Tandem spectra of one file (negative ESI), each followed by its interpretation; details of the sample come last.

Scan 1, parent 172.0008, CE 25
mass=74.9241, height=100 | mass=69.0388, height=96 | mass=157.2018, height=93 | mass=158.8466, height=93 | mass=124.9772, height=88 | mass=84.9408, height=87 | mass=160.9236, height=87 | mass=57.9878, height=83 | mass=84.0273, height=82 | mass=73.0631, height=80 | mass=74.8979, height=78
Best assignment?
Likely inorganic or metal-containing ion. RT 4.8 min.

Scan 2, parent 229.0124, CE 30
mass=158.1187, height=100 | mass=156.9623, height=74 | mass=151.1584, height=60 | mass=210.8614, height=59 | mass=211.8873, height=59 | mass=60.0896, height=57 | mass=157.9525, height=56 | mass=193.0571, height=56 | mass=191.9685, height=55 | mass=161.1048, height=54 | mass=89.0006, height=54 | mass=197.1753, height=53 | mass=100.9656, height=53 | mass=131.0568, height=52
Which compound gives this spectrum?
Ion formula probably C5H10O8P-. This scan alone may not settle the call. Some main peaks are unassigned, so the spectrum may be mixed. RT 4.8 min.

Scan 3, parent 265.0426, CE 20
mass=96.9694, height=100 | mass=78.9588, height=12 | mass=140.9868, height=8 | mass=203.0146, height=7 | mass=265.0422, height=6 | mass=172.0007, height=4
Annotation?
Likely inorganic or metal-containing ion. RT 4.8 min.

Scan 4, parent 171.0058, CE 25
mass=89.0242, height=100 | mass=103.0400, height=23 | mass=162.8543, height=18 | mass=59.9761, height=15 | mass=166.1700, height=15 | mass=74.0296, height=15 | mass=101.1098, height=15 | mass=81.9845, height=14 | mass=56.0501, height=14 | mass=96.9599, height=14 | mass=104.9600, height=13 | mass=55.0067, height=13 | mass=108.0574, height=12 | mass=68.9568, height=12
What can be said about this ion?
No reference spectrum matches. No confident formula. RT 4.9 min.

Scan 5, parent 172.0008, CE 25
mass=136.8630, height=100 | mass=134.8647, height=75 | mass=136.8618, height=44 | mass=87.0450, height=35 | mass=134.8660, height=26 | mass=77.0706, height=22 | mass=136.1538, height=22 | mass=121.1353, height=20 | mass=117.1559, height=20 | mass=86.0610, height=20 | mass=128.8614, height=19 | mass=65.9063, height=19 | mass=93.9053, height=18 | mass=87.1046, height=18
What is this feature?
Likely inorganic or metal-containing ion. This scan alone may not settle the call. RT 4.9 min.

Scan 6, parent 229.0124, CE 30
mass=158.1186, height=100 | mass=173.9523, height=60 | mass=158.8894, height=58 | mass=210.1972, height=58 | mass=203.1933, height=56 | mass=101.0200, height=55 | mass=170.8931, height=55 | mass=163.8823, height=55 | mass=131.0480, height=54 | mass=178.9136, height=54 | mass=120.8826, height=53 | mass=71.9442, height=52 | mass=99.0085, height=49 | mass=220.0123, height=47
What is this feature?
Ion formula probably C5H10O8P-. This scan alone may not settle the call. Some main peaks are unassigned, so the spectrum may be mixed. RT 4.9 min.

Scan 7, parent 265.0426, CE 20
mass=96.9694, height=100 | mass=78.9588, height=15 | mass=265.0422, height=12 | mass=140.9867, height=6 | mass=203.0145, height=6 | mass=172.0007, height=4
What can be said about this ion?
Likely inorganic or metal-containing ion. RT 4.9 min.

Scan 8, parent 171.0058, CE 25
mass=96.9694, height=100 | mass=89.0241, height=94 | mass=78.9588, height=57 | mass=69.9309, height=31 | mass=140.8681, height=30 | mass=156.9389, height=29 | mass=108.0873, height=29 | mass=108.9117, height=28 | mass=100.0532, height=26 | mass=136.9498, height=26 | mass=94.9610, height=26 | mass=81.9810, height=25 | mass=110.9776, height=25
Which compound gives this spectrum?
Likely inorganic or metal-containing ion. RT 4.9 min.

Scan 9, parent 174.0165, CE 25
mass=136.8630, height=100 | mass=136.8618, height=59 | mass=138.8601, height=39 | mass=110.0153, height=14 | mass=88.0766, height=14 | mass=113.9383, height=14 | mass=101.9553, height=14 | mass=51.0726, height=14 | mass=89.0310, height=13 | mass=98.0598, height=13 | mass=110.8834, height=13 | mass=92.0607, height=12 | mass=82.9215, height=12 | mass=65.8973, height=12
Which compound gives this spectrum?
Likely inorganic or metal-containing ion. RT 4.9 min.

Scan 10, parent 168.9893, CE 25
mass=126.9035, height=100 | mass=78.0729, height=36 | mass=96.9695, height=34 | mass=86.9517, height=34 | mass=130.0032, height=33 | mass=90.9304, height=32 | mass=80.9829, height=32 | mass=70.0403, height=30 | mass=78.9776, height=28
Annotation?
Likely inorganic or metal-containing ion. RT 4.9 min.

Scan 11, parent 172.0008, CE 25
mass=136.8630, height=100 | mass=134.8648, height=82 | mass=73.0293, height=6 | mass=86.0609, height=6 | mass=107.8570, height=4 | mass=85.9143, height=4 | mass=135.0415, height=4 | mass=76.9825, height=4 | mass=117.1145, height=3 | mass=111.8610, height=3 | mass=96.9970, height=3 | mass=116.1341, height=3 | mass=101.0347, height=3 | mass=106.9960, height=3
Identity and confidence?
Likely inorganic or metal-containing ion. RT 4.9 min.

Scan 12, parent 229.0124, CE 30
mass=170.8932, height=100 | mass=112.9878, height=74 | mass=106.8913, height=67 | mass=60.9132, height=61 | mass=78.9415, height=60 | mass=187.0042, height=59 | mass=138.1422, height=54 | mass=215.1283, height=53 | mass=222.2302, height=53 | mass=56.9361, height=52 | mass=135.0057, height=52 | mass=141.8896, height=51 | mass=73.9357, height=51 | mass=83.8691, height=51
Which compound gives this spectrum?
Ion formula probably C5H10O8P-. This scan alone may not settle the call. Some main peaks are unassigned, so the spectrum may be mixed. RT 4.9 min.

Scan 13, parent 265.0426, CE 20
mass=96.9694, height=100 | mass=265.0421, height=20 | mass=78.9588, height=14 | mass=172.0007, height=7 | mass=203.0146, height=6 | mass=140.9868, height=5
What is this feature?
Likely inorganic or metal-containing ion. RT 4.9 min.

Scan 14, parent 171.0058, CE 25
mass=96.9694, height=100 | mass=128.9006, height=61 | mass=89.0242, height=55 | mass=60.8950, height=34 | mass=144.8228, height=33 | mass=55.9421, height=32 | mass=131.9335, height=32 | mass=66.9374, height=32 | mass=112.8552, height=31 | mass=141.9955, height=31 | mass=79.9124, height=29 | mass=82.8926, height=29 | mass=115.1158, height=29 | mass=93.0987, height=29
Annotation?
Likely inorganic or metal-containing ion. RT 4.9 min.

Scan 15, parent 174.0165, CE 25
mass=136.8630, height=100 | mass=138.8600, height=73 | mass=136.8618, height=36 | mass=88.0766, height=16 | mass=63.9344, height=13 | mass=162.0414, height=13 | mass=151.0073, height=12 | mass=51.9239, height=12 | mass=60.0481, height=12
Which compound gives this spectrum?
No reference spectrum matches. No confident formula. RT 4.9 min.

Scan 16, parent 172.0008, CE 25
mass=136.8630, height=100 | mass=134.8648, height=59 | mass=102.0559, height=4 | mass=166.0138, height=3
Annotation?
Likely inorganic or metal-containing ion. RT 4.9 min.

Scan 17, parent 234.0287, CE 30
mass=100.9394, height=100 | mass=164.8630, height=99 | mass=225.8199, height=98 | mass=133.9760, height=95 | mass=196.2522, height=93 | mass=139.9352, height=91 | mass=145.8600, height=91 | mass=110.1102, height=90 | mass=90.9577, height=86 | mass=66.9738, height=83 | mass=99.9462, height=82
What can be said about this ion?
Likely inorganic or metal-containing ion. RT 4.9 min.

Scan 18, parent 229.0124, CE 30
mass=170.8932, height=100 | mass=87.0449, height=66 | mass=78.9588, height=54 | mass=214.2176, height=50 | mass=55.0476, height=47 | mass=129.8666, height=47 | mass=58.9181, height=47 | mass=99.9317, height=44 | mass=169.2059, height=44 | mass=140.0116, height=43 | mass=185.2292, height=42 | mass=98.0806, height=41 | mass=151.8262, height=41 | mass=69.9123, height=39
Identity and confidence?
Ion C5H10O8P-, likely [M-H]- of C5H11O8P; structure open. Some main peaks are unassigned, so the spectrum may be mixed. RT 4.9 min.

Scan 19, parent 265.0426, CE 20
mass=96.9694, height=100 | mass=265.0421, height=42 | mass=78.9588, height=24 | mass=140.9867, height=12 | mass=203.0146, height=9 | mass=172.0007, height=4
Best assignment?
Likely inorganic or metal-containing ion. RT 5.0 min.

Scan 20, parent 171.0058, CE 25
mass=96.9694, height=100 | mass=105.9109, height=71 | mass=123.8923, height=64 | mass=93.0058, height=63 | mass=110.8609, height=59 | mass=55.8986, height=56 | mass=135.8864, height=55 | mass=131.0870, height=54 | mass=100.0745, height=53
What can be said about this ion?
Likely inorganic or metal-containing ion. RT 5.0 min.

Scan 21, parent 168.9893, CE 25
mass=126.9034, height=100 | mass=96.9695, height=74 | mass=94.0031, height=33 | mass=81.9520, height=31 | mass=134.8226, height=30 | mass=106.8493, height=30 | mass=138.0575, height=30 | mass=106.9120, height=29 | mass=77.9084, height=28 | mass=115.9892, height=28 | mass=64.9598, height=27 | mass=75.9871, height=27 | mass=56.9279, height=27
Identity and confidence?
Likely inorganic or metal-containing ion. RT 5.0 min.

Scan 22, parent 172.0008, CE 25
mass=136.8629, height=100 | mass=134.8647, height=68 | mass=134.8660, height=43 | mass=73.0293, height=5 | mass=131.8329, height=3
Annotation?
Likely inorganic or metal-containing ion. RT 5.0 min.

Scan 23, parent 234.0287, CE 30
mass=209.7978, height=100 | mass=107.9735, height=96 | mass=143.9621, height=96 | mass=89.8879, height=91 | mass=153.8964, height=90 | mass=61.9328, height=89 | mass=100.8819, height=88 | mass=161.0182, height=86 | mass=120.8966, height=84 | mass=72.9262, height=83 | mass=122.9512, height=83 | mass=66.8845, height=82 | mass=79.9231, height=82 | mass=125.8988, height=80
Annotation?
Likely inorganic or metal-containing ion. RT 5.0 min.

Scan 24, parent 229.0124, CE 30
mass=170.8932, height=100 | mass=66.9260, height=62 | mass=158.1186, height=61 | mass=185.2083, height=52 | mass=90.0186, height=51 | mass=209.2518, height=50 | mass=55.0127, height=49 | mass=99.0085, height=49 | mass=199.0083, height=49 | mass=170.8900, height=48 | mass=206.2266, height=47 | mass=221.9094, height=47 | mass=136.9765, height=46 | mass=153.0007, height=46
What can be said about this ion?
Ion formula probably C5H10O8P-. This scan alone may not settle the call. Some main peaks are unassigned, so the spectrum may be mixed. RT 5.0 min.

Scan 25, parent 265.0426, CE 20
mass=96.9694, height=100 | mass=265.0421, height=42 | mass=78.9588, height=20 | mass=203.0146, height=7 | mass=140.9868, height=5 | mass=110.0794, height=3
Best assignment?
Likely inorganic or metal-containing ion. RT 5.0 min.

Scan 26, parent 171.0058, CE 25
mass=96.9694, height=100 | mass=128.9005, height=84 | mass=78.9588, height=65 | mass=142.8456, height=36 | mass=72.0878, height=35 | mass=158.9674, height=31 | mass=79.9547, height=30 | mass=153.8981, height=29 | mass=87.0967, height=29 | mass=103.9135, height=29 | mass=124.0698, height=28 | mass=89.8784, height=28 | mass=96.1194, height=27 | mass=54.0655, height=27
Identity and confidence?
Likely inorganic or metal-containing ion. RT 5.0 min.

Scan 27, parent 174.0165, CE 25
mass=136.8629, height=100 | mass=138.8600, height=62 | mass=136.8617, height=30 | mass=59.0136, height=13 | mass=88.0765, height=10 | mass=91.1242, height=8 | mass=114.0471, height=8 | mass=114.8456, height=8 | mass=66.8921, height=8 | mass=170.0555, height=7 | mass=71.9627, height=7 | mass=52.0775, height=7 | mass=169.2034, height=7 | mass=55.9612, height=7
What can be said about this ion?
Likely inorganic or metal-containing ion. RT 5.0 min.

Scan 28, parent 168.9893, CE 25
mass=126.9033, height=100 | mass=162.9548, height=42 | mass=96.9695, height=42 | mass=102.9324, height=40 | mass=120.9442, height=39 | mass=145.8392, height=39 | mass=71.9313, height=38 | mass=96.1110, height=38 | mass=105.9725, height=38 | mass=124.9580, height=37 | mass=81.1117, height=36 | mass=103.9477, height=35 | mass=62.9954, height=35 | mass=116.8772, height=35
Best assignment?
Likely inorganic or metal-containing ion. RT 5.0 min.

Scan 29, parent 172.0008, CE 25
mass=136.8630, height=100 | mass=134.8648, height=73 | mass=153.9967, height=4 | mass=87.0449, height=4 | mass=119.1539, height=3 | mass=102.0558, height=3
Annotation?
Likely inorganic or metal-containing ion. This scan alone may not settle the call. RT 5.0 min.

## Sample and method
Organism or sample type: Mus musculus
Acquired on: Thermo Scientific Orbitrap Fusion
Study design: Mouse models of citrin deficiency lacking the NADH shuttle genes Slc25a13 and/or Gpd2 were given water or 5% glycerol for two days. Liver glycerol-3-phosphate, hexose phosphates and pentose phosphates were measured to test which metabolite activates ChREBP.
Time: 2 days
Material: liver
Treatment: water (control)
Genotype: Gpd2 knockout
Method: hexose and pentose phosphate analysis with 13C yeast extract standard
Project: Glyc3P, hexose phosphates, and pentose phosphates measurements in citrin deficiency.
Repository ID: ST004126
